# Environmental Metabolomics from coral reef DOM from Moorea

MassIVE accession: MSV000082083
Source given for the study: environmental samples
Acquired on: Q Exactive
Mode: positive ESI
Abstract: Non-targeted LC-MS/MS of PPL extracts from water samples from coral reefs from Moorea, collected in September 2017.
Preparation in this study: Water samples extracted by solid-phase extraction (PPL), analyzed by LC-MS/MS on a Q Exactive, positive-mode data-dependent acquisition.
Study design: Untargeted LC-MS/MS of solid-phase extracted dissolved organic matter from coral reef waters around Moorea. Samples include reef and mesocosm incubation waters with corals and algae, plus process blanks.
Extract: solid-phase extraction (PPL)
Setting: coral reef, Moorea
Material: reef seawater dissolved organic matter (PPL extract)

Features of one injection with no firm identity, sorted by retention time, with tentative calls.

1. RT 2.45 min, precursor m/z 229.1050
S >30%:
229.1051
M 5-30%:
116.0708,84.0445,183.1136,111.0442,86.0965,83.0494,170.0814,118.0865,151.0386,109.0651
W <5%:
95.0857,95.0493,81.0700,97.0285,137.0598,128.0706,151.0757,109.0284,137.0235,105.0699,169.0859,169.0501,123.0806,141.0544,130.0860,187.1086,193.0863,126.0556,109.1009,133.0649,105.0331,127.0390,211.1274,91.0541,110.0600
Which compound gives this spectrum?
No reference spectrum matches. No formula scored well. By mass alone: 170.0814 C8H12NO3+, 169.0501 C8H9O4+, 141.0544 C7H9O3+, 118.0865 C5H12NO2+, 109.1009 C8H13+, 105.0699 C8H9+, 86.0965 C5H12N+, 84.0445 C4H6NO+. Possible markers: 86.0965 (leucine or isoleucine immonium), 84.0445 (glutamate or glutamine fragment).

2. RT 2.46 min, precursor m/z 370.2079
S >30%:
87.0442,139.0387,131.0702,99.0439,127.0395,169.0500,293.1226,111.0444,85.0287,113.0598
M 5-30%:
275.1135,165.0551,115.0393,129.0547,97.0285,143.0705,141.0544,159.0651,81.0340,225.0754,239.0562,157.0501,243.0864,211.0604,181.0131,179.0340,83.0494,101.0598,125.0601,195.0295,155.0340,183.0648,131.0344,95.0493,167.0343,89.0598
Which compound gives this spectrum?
Ion C15H32NO9+, likely [M+NH4]+ of C15H28O9; structure open. Estimated probability 0.79.

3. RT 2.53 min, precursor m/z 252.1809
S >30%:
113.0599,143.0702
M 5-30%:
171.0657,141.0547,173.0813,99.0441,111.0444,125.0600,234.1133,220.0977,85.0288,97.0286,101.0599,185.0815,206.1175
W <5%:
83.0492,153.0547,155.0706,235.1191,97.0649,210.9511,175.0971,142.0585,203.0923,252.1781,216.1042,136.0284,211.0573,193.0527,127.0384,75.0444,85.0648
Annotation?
Ion formula probably C11H26NO5+. This ion alone may not settle the call. Estimated probability 0.80.

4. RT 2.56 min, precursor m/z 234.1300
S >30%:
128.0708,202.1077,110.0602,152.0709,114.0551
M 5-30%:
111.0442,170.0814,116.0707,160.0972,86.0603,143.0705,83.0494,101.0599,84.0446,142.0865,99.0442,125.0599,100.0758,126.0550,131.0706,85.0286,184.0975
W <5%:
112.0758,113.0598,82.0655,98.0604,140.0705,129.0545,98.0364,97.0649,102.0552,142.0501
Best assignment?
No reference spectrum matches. No formula scored well.

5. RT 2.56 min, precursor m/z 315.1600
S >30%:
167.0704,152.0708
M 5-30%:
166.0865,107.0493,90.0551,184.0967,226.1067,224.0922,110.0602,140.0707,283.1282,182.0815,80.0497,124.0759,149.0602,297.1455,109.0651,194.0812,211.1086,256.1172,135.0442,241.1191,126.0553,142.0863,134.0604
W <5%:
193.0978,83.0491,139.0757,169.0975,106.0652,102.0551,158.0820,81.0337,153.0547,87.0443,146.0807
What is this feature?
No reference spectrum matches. No formula scored well. By mass alone: 167.0704 C9H11O3+, 166.0865 C9H12NO2+, 152.0708 C8H10NO2+, 140.0707 C7H10NO2+, 110.0602 C6H8NO+, 107.0493 C7H7O+, 90.0551 C3H8NO2+, 80.0497 C5H6N+.

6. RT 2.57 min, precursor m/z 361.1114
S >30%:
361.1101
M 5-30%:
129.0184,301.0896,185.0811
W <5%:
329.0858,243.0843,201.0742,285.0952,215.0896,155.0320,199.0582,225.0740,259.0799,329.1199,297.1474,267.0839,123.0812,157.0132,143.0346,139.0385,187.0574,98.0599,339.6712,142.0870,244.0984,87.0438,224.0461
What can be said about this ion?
Ion C13H22NaO10+, likely [M+Na]+ of C13H22O10; structure open. This scan alone may not settle the call. Estimated probability 0.86.

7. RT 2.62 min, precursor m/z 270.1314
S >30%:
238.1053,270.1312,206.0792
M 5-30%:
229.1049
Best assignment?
Ion formula probably C11H21NNaO5+. Estimated probability 0.62.

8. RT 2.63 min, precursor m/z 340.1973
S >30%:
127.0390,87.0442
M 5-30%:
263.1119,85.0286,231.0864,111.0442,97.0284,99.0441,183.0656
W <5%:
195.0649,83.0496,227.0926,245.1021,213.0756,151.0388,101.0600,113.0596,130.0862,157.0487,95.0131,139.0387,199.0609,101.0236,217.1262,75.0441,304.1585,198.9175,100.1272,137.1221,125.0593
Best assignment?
Fragment formulas: 263.1119 C11H19O7+, 127.0390 C6H7O3+, 87.0442 C4H7O2+, 85.0286 C4H5O2+. Ion C14H30NO8+, likely [M+NH4]+ of C14H26O8; structure open. Estimated probability 0.88.

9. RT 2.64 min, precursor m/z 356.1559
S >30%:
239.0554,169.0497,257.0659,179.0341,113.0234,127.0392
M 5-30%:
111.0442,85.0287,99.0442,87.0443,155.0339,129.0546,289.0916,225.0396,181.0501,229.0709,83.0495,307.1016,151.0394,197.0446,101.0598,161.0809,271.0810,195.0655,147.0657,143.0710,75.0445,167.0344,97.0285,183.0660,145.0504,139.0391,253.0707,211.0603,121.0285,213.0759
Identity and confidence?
Fragment formulas: 257.0659 C11H13O7+, 239.0554 C11H11O6+, 179.0341 C9H7O4+, 169.0497 C8H9O4+. Ion C13H26NO10+, likely [M+NH4]+ of C13H22O10; structure open. Estimated probability 0.88.

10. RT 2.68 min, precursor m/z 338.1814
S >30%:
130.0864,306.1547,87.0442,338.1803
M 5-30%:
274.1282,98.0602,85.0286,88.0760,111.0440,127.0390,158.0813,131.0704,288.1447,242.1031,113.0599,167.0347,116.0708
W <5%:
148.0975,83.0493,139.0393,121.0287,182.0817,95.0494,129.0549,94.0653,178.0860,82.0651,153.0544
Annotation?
Ion C14H28NO8+, likely [M+H]+ of C14H27NO8; structure open. This scan alone may not settle the call. Estimated probability 0.82.

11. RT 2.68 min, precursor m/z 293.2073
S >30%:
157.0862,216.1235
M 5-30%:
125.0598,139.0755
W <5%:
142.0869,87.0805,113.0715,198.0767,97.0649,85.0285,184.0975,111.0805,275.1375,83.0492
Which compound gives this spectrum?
Ion formula probably C13H29N2O5+. This ion alone may not settle the call. Estimated probability 0.63.

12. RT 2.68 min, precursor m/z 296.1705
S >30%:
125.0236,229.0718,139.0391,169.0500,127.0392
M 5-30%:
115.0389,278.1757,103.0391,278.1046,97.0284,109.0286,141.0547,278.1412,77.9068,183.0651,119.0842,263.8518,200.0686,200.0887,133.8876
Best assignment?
Ion formula probably C12H26NO7+. This ion alone may not settle the call. Estimated probability 0.70.

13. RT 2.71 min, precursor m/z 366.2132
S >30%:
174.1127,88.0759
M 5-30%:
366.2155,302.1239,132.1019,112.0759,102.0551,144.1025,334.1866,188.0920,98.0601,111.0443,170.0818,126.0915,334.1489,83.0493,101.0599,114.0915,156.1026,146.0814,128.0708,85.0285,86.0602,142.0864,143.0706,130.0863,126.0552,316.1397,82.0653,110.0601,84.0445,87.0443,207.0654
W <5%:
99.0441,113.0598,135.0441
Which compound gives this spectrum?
Tentatively COC1C(C)OC(OC2C(C)OC(O)C(O)C2N(C)C)C(OC)C1O or a related isomer (C16H31NO8, [M+H]+). Class: Organooxygen compounds. Estimated probability 0.50.

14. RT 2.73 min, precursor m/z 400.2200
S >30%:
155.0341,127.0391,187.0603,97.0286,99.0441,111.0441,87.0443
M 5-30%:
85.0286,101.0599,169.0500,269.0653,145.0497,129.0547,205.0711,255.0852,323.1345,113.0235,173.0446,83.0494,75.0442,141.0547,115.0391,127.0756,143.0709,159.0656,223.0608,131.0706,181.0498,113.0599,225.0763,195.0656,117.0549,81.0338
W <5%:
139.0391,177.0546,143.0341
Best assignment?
Fragments: 187.0603 C8H11O5+, 155.0341 C7H7O4+, 127.0391 C6H7O3+, 111.0441 C6H7O2+, 99.0441 C5H7O2+, 97.0286 C5H5O2+. Ion formula probably C16H34NO10+. Estimated probability 0.79.

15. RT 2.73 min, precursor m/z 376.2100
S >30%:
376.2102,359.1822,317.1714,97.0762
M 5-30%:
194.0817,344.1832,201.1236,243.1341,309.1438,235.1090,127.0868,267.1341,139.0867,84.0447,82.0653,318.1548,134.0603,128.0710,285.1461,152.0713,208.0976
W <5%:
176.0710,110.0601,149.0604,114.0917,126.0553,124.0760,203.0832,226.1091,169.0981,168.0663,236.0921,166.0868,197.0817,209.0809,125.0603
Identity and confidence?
Fragment formulas: 359.1822 C16H27N2O7+, 317.1714 C14H25N2O6+, 194.0817 C10H12NO3+, 97.0762 C5H9N2+. Ion formula probably C16H30N3O7+. Estimated probability 0.84.
